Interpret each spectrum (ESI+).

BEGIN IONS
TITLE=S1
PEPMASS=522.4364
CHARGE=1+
88.076 28 C4H10NO+
89.060 36
95.086 21 C7H11+
107.049 43 C7H7O+
107.086 19
114.092 43 C6H12NO+
132.102 113 C6H14NO2+
135.080 507 C9H11O+
255.102 24
284.295 85 C18H38NO+
308.207 19
393.133 188
478.411 22 C26H56NO6+ (C2H4O lost)
522.437 999 C28H60NO7+ (precursor)
END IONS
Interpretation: Best ion formula, uncertain: C28H60NO7+. This ion alone may not settle the call. (p = 0.74). Retention time: 9.8 min.

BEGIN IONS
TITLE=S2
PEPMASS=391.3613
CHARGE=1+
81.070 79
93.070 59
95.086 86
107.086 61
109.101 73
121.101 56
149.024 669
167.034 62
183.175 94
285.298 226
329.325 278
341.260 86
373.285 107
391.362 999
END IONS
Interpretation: Small ions: 121.101 C9H13+, 109.101 C8H13+, 107.086 C8H11+, 95.086 C7H11+, 93.070 C7H9+, 81.070 C6H9+. No formula scored well. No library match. Retention time: 9.9 min.

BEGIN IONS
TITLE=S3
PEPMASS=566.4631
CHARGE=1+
84.081 20 C5H10N+
86.097 24 C5H12N+
89.060 33
114.091 32 C6H12NO+
240.268 21 C16H34N+
266.284 26 C18H36N+
268.301 19 C18H38N+
284.295 93 C18H38NO+
328.321 122 C20H42NO2+
372.348 71 C22H46NO3+
416.374 443 C24H50NO4+
460.400 30 C26H54NO5+
504.426 26 C28H58NO6+ (C2H6O2 lost)
566.464 999 C30H64NO8+ (precursor)
END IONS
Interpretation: Best ion formula, uncertain: C30H64NO8+. (p = 0.61). Retention time: 9.9 min.
Structure candidates for C30H63NO8 [M+H]+, most likely first: CCCCCCCCCCCCCCN(CCOCCOCCOCCO)CCOCCOCCOCCO (in silico) 22%; other 78%

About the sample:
Source given for the study: environmental samples
Mass spectrometer: Q Exactive
Preparation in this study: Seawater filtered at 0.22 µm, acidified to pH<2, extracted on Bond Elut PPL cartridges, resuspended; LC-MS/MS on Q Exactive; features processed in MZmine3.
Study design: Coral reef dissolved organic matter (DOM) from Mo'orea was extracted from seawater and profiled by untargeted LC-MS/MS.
Material: seawater DOM (PPL extract)
Method: Q Exactive LC-MS/MS, PPL extract
Setting: coral reef, Mo'orea
Data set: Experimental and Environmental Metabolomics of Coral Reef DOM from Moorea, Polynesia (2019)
